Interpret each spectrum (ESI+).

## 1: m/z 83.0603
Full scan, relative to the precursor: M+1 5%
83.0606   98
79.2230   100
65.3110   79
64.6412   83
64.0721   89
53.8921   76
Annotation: The ion is C4H7N2+. This scan alone may not settle the call. Some main peaks are unassigned, so the spectrum may be mixed. Eluted at 28.6 min. CE 53.

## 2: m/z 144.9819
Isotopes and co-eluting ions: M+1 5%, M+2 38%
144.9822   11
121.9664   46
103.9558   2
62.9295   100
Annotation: Reads as inorganic or metal-containing ion. Eluted at 28.6 min. CE 53.

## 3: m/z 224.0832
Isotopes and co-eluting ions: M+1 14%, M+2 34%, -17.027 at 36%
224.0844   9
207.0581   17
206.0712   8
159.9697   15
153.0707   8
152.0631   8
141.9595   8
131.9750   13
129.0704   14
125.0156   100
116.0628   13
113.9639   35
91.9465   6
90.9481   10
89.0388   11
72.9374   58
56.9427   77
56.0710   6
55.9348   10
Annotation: The ion is C12H15ClNO+. Some main peaks are unassigned, so the spectrum may be mixed. Eluted at 28.6 min. CE 53.

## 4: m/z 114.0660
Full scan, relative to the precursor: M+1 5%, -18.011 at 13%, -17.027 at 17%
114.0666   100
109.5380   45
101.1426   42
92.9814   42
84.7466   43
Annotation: Best ion formula, uncertain: C4H8N3O+. This scan alone may not settle the call. Eluted at 28.6 min. CE 53.

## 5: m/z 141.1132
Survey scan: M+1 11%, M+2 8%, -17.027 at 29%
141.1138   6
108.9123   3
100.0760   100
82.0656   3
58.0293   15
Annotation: Best ion formula, uncertain: C6H13N4+. Some main peaks are unassigned, so the spectrum may be mixed. Eluted at 28.6 min. CE 53.

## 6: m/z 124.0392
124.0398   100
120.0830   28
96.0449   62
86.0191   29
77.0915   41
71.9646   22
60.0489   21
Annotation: Ion C6H6NO2+, likely [M+H]+ of C6H5NO2; structure open. The spectrum may be mixed. Eluted at 28.6 min. CE 53.

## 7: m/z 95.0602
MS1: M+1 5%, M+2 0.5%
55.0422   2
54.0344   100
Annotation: The ion is C5H7N2+. Eluted at 28.6 min. CE 53.
Peak assignments: m/z 54.0344 C3H4N+

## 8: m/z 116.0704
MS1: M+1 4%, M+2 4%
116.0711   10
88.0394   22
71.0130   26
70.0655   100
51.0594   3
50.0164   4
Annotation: Tentatively Proline, O=C(O)C1CCCN1 (C5H9NO2, [M+H]+). Class: Carboxylic acids and derivatives. Eluted at 28.6 min. CE 53.
Chance of each structure for C5H9NO2 [M+H]+: Proline, O=C(O)C1CCCN1: 59%; not listed: 41%
Peak assignments: m/z 70.0655 C4H8N+; m/z 71.0130 C3H3O2+; m/z 88.0394 C3H6NO2+; m/z 116.0711 precursor

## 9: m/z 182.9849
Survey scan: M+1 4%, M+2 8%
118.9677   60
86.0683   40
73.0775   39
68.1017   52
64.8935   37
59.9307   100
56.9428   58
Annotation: Reads as inorganic or metal-containing ion. Eluted at 28.6 min. CE 53.

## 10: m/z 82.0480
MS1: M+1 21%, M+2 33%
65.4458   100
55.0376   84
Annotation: The ion is C4H5N2+. What was isolated is the M+1 isotope of that ion. Eluted at 28.6 min. CE 53.

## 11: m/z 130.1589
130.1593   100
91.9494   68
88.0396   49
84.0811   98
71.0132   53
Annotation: Best ion formula, uncertain: C8H20N+. Some main peaks are unassigned, so the spectrum may be mixed. The spectrum may be mixed. Eluted at 28.6 min. CE 53.

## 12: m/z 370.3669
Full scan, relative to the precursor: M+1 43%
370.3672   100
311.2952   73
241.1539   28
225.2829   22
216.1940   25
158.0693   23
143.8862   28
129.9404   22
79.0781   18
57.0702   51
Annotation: Best ion formula, uncertain: C23H48NO2+. Eluted at 28.6 min. CE 53.

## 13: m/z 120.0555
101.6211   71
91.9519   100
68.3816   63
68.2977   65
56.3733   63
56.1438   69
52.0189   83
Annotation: Best ion formula, uncertain: C6H6N3+. Some main peaks are unassigned, so the spectrum may be mixed. Eluted at 28.6 min. CE 53.

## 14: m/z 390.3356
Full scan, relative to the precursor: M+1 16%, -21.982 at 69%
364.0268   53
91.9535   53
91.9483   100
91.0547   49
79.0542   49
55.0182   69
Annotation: Best ion formula, uncertain: C25H44NO2+. This scan alone may not settle the call. Some main peaks are unassigned, so the spectrum may be mixed. Eluted at 28.6 min. CE 53.

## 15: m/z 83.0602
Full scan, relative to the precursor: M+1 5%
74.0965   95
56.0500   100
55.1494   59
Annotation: Ion C4H7N2+, likely [M+H]+ of C4H6N2; structure open. Some main peaks are unassigned, so the spectrum may be mixed. Eluted at 28.7 min. CE 53.

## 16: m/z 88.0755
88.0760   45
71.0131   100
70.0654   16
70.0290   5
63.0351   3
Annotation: The ion is C4H10NO+. This scan alone may not settle the call. Some main peaks are unassigned, so the spectrum may be mixed. The spectrum may be mixed. Eluted at 28.7 min. CE 53.

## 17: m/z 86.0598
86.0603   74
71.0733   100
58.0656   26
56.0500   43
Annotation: Ion C4H8NO+, likely [M+H]+ of C4H7NO; structure open. The spectrum may be mixed. Eluted at 28.7 min. CE 53.

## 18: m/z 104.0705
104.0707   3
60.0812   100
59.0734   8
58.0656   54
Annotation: Ion C4H10NO2+, likely [M+H]+ of C4H9NO2; structure open. The spectrum may be mixed. Eluted at 28.7 min. CE 53.
Peak assignments: m/z 58.0656 C3H8N+; m/z 60.0812 C3H10N+; m/z 104.0707 precursor

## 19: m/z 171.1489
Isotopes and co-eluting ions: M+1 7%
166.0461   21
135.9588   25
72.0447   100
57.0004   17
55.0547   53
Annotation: Ion C9H19N2O+, likely [M+H]+ of C9H18N2O; structure open. Class: Organic carbonic acids and derivatives. Eluted at 28.7 min. CE 53.
Chance of each structure for C9H18N2O [M+H]+: 3-Cyclohexyl-1,1-dimethylurea, CN(C)C(=O)NC1CCCCC1: 20%; not listed: 80%
Peak assignments: m/z 55.0547 C4H7+; m/z 72.0447 C3H6NO+

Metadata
Organism: Rattus norvegicus
Acquired on: Thermo Q Exactive Orbitrap
Study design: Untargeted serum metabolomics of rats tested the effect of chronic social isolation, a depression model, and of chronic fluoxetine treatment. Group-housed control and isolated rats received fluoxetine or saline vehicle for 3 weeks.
Material: serum
Dose: 15 mg/kg/day
Health: control (group housed)
Treatment: fluoxetine
Time: 3 weeks treatment
Project: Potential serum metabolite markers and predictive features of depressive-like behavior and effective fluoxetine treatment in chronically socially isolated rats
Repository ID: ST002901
